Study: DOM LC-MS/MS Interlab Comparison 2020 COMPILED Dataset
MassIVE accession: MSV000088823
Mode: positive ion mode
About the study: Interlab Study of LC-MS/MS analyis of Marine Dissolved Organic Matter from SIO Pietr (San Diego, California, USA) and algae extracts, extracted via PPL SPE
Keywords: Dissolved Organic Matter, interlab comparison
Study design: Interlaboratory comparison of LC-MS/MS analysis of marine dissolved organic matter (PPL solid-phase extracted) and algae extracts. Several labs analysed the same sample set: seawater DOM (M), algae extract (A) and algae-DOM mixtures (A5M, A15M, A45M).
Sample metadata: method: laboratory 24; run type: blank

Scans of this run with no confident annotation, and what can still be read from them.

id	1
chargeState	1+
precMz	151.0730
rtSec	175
- [67.0543]=4
- [81.0700]=15 C6H9+ loss of C3H2O2
- [82.9449]=23
- [83.0489]=3
- [89.0597]=36
- [91.0542]=16 C7H7+ loss of C2H4O2
- [93.0699]=13 C7H9+ loss of C2H2O2
- [93.9533]=3
- [95.0492]=10 C6H7O+ loss of C3H4O
- [95.0856]=16 C7H11+ loss of C2O2
- [105.0217]=4
- [105.0700]=18 C8H9+ loss of CH2O2
- [107.0856]=100 C8H11+ loss of CO2
- [109.0649]=95 C7H9O+ loss of C2H2O
- [109.1013]=32
- [111.0442]=5 C6H7O2+ loss of C3H4
- [119.0190]=9
- [123.0323]=7
- [123.0805]=19 C8H11O+ loss of CO
- [123.1167]=18
- [132.9587]=5
- [133.0347]=71
- [133.0648]=7 C9H9O+ loss of H2O
- [133.1012]=25
- [137.0295]=8
- [151.0739]=27 C9H11O2+ precursor
ID: Ion C9H11O2+, likely [M+H]+ of C9H10O2; structure open.

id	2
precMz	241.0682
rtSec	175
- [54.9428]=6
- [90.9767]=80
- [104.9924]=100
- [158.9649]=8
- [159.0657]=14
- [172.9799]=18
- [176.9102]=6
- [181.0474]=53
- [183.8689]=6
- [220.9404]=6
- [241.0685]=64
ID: The ion is C9H14NaO6+. Some main peaks are unassigned, so the spectrum may be mixed.

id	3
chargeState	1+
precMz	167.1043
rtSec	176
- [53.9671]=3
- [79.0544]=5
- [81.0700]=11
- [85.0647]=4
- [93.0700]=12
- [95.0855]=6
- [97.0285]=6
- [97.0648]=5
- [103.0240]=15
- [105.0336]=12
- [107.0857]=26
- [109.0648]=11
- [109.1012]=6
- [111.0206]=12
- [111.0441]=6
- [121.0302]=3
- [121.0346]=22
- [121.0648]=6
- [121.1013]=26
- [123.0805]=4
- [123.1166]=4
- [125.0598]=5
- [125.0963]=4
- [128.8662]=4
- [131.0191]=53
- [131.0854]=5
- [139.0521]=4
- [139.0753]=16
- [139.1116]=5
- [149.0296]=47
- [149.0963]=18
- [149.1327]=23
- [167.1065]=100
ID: The ion is C10H15O2+.

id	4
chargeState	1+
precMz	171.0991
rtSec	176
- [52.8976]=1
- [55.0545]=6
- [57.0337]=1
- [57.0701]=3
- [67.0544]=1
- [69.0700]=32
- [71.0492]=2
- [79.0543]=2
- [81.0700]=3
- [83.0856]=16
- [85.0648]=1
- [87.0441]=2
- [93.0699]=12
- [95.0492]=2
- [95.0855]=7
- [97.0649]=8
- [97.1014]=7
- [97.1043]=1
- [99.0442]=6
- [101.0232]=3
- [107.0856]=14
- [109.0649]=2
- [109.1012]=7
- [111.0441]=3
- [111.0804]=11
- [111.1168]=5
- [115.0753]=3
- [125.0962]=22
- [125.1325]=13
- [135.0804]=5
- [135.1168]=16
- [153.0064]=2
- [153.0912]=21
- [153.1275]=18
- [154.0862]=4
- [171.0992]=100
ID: Fragments with one fitting formula: 115.0753 C6H11O2+, 111.0441 C6H7O2+, 99.0442 C5H7O2+, 97.0649 C6H9O+, 95.0492 C6H7O+, 57.0701 C4H9+. No formula scored well. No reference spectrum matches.

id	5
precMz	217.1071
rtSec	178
- [55.0545]=3 C4H7+ loss of C6H10O5
- [69.0700]=18 C5H9+ loss of C5H8O5
- [71.0855]=3 C5H11+ loss of C5H6O5
- [73.0648]=2
- [80.9479]=69
- [83.0493]=4 C5H7O+ loss of C5H10O4
- [89.0597]=9 C4H9O2+ loss of C6H8O3
- [90.9767]=23
- [101.0597]=4 C5H9O2+ loss of C5H8O3
- [111.0441]=18 C6H7O2+ loss of C4H10O3
- [111.1169]=29 C8H15+ loss of C2H2O5
- [129.0548]=10 C6H9O3+ loss of C4H8O2
- [129.1271]=4 C8H17O+ loss of C2O4
- [135.0029]=7
- [155.0703]=44 C8H11O3+ loss of C2H6O2
- [173.0810]=52 C8H13O4+ loss of C2H4O
- [175.1119]=2
- [199.0120]=3
- [199.0966]=8 C10H15O4+ loss of H2O
- [217.1059]=100 C10H17O5+ precursor
ID: Ion C10H17O5+, likely [M+H]+ of C10H16O5; structure open.
Structure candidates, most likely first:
- Lactone G (AA-DEG), O=C1CCCCC(=O)OCCOCCO1 as [M+H]+ (0.31)
- bis(2-hydroxyethyl) hexanedioate, O=C(CCCCC(=O)OCCO)OCCO as [M+H-H2O]+ (0.08)
- not listed (0.61)

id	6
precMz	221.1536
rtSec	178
- [57.0701]=33 C4H9+ loss of C10H12O2
- [63.9520]=10
- [76.9516]=9
- [81.0697]=10 C6H9+ loss of C8H12O2
- [83.0857]=13 C6H11+ loss of C8H10O2
- [90.9768]=23
- [107.0857]=13 C8H11+ loss of C6H10O2
- [109.1014]=16 C8H13+ loss of C6H8O2
- [111.0805]=31 C7H11O+ loss of C7H10O
- [121.0647]=15 C8H9O+ loss of C6H12O
- [123.0808]=12 C8H11O+ loss of C6H10O
- [133.1013]=22 C10H13+ loss of C4H8O2
- [137.0597]=13 C8H9O2+ loss of C6H12
- [137.0963]=31 C9H13O+ loss of C5H8O
- [147.0807]=11 C10H11O+ loss of C4H10O
- [153.0911]=30 C9H13O2+ loss of C5H8
- [154.8761]=11
- [154.8837]=12
- [158.9421]=10
- [161.0293]=14
- [161.0960]=70 C11H13O+ loss of C3H8O
- [163.0451]=12
- [165.0910]=51 C10H13O2+ loss of C4H8
- [175.1483]=45 C13H19+ loss of CH2O2
- [193.1586]=96 C13H21O+ loss of CO
- [203.1130]=100
- [203.1796]=15
- [221.1527]=91 C14H21O2+ precursor
ID: Ion C14H21O2+, likely [M+H]+ of C14H20O2; structure open.
Structure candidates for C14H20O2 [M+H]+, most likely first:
- 2,6-Di-tert-butyl-1,4-benzoquinone, CC(C)(C)C1=CC(=O)C=C(C(C)(C)C)C1=O (0.06)
- 3,5-Di-tert-butyl-o-benzoquinone, CC(C)(C)C1=CC(=O)C(=O)C(C(C)(C)C)=C1 (0.06)
- not listed (0.88)

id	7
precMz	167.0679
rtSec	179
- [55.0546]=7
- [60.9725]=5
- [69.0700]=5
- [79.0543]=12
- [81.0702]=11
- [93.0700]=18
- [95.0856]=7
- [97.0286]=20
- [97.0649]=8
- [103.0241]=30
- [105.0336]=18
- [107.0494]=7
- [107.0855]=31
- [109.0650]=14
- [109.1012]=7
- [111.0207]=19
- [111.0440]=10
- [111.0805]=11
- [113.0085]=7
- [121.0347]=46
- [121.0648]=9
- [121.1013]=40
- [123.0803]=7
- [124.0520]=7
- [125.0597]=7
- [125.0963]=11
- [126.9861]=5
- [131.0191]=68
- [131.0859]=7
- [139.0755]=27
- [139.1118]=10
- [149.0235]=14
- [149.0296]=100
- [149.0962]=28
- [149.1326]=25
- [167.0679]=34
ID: Fragments with one fitting formula: 125.0597 C7H9O2+, 111.0805 C7H11O+, 111.0440 C6H7O2+, 97.0649 C6H9O+, 97.0286 C5H5O2+, 95.0856 C7H11+, 81.0702 C6H9+, 69.0700 C5H9+, 55.0546 C4H7+. No formula scored well. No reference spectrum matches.

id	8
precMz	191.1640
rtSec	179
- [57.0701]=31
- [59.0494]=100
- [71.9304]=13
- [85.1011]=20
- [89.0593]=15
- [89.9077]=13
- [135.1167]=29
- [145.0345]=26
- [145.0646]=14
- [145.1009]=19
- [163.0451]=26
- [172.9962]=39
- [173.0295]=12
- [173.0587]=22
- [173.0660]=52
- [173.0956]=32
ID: Ion C10H23O3+, likely [M+H]+ of C10H22O3; structure open.

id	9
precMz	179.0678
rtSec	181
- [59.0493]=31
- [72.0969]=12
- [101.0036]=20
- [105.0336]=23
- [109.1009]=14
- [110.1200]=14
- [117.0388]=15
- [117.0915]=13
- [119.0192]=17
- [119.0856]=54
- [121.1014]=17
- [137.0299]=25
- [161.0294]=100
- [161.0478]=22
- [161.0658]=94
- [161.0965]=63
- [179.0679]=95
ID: Fragments with one fitting formula: 59.0493 C3H7O+. No formula scored well. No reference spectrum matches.

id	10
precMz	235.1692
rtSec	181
- [57.0702]=6 C4H9+ loss of C11H14O2
- [90.9765]=4
- [101.0596]=6 C5H9O2+ loss of C10H14
- [122.9920]=2
- [167.0081]=5
- [177.1638]=3 C13H21+ loss of C2H2O2
- [179.1066]=18 C11H15O2+ loss of C4H8
- [217.1282]=10
- [217.1951]=5
- [221.2095]=4
- [235.1691]=100 C15H23O2+ precursor
ID: Best ion formula, uncertain: C15H23O2+.
Structure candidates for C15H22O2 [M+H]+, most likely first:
- 3,5-Di-tert-butylsalicylaldehyde, CC(C)(C)c1cc(C=O)c(O)c(C(C)(C)C)c1 (0.14)
- 3,5-Ditert-butyl-4-hydroxybenzaldehyde, CC(C)(C)c1cc(C=O)cc(C(C)(C)C)c1O (0.06)
- methyl 4-(2,3-dimethylpentan-2-yl)benzoate, CCC(C)C(C)(C)c1ccc(C(=O)OC)cc1 (0.03)
- not listed (0.77)

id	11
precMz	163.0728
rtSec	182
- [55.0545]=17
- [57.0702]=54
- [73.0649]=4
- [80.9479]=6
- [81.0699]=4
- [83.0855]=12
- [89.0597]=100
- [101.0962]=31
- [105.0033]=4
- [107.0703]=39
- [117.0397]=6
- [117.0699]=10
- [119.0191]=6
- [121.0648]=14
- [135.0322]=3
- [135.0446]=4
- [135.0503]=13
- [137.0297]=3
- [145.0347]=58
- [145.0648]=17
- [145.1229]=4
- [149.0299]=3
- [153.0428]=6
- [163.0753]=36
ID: Best ion formula, uncertain: C10H11O2+.

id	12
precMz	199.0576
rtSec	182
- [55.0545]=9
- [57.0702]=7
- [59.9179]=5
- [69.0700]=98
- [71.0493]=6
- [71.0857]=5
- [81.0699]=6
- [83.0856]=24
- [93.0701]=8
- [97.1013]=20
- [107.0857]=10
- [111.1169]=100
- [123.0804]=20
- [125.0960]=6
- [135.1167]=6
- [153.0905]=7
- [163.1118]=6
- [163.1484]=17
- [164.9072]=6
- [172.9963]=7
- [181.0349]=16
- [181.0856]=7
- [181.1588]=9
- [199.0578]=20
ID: Best ion formula, uncertain: C7H12NaO5+.

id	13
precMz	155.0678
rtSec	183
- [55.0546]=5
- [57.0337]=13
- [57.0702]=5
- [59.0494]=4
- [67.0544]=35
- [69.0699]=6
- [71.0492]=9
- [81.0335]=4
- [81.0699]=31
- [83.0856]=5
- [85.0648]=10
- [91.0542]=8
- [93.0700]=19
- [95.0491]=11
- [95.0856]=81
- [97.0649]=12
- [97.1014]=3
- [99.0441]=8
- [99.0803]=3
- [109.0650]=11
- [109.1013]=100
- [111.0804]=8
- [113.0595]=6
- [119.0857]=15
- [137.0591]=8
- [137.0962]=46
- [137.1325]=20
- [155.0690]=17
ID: Best ion formula, uncertain: C6H12NaO3+. Some main peaks are unassigned, so the spectrum may be mixed.

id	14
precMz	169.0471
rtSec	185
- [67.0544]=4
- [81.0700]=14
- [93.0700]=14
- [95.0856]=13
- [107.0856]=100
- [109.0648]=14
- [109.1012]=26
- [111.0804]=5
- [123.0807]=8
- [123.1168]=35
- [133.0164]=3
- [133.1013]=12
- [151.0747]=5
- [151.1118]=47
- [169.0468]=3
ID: Best ion formula, uncertain: C6H10NaO4+. This scan alone may not settle the call. Some main peaks are unassigned, so the spectrum may be mixed.

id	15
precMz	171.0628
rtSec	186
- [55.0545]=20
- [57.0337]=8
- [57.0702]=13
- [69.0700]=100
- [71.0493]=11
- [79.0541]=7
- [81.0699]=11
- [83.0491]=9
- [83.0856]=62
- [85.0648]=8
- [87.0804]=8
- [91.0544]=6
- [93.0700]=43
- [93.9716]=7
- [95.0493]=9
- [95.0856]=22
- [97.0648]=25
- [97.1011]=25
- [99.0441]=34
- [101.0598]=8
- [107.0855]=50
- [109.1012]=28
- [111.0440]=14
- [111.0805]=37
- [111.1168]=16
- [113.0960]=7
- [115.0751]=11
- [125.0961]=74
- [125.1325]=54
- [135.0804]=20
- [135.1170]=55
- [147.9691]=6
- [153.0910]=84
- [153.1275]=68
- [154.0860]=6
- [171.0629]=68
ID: Ion C6H12NaO4+, likely [M+Na]+ of C6H12O4; structure open.

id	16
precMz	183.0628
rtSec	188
- [57.0702]=3
- [69.0700]=4 C5H9+ loss of C2H3NaO4
- [81.0699]=6 C6H9+ loss of CH3NaO4
- [90.9767]=17
- [95.0855]=12
- [98.9842]=11
- [105.0336]=100 C7H5O+ loss of H7NaO3
- [107.0856]=3
- [109.1012]=10
- [115.0365]=12 C3H8NaO3+ loss of C4H4O
- [121.1012]=5
- [123.0804]=12
- [123.1168]=12
- [127.0153]=7
- [137.0962]=10
- [137.1324]=8
- [147.1170]=3
- [155.0469]=3
- [155.1065]=4
- [164.9698]=3
- [165.0900]=9
- [165.1273]=8
- [183.0632]=7 C7H12NaO4+ precursor
ID: Best ion formula, uncertain: C7H12NaO4+.
Structure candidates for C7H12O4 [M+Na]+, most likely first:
- 3,3-Dimethylglutaric acid, CC(C)(CC(=O)O)CC(=O)O (0.08)
- 2,2-dimethylglutaric acid, CC(C)(CCC(=O)O)C(=O)O (0.06)
- not listed (0.86)
